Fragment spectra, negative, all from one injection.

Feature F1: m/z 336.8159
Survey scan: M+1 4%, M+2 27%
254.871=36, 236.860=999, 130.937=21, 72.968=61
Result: Likely inorganic or metal-containing ion. Eluted at 1055 s. Energy setting: 35.

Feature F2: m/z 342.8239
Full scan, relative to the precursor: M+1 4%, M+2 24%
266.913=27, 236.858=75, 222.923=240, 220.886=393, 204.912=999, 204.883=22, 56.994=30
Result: Likely inorganic or metal-containing ion. Eluted at 1063 s. Energy setting: 35.

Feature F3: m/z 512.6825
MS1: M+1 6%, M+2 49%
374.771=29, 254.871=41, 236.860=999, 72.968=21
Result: Likely inorganic or metal-containing ion. A better scan would help confirm this. Eluted at 1035 s. Energy setting: 35.

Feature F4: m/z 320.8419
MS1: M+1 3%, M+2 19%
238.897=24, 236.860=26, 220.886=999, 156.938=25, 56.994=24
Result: Likely inorganic or metal-containing ion. Eluted at 1045 s. Energy setting: 35.

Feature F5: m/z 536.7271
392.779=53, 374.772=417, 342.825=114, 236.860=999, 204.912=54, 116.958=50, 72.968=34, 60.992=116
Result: Likely inorganic or metal-containing ion. Eluted at 1059 s. Energy setting: 35.

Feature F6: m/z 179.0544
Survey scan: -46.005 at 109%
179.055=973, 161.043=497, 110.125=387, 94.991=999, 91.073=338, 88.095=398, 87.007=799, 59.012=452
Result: The ion is C6H11O6-. A better scan would help confirm this. Much of the strong signal is not assigned to this ion. Eluted at 1063 s. Energy setting: 35.

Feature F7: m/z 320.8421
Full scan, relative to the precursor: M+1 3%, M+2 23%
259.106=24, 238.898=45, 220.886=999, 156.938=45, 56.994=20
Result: Likely inorganic or metal-containing ion. Eluted at 1070 s. Energy setting: 35.

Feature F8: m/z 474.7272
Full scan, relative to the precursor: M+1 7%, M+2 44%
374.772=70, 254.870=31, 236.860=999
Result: Likely inorganic or metal-containing ion. A better scan would help confirm this. Eluted at 1035 s. Energy setting: 35.

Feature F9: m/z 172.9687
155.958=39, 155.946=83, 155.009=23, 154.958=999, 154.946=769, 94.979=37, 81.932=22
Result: Likely inorganic or metal-containing ion. The spectrum may be mixed. Eluted at 1066 s. Energy setting: 35.

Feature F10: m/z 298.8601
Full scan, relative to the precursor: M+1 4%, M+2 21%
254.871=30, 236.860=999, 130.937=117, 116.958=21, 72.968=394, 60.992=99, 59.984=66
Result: Likely inorganic or metal-containing ion. Eluted at 1056 s. Energy setting: 35.

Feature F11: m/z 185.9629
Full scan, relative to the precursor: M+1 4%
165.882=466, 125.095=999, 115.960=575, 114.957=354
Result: Likely inorganic or metal-containing ion. Eluted at 1066 s. Energy setting: 35.

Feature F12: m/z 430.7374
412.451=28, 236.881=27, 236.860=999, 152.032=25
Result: Likely inorganic or metal-containing ion. Eluted at 1048 s. Energy setting: 35.

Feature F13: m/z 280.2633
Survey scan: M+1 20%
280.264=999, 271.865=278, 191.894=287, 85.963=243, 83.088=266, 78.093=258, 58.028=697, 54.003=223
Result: Tentative composition C18H34NO-. Much of the strong signal is not assigned to this ion. Eluted at 1059 s. Energy setting: 35.

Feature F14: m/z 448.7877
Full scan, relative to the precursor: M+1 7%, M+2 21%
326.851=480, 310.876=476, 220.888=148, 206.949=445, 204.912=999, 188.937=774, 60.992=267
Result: Likely inorganic or metal-containing ion. Eluted at 1074 s. Energy setting: 35.

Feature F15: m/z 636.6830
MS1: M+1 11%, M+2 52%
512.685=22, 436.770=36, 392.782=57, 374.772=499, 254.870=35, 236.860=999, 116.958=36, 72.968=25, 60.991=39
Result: Likely inorganic or metal-containing ion. Eluted at 1041 s. Energy setting: 35.

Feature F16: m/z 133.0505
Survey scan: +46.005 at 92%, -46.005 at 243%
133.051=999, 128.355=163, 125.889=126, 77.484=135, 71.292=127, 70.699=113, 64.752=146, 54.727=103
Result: Tentative composition C5H9O4-. A better scan would help confirm this. Eluted at 1062 s. Energy setting: 35.

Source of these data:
Sample origin: Mus musculus
Instrument: Thermo Q Exactive Orbitrap
Genotype: Akita diabetic dam
Health: diabetic pregnancy (hyperglycemic)
Treatment: 13C-glucose infusion of dam for 3 hours
Time: embryonic day 12
Material: maternal serum
Run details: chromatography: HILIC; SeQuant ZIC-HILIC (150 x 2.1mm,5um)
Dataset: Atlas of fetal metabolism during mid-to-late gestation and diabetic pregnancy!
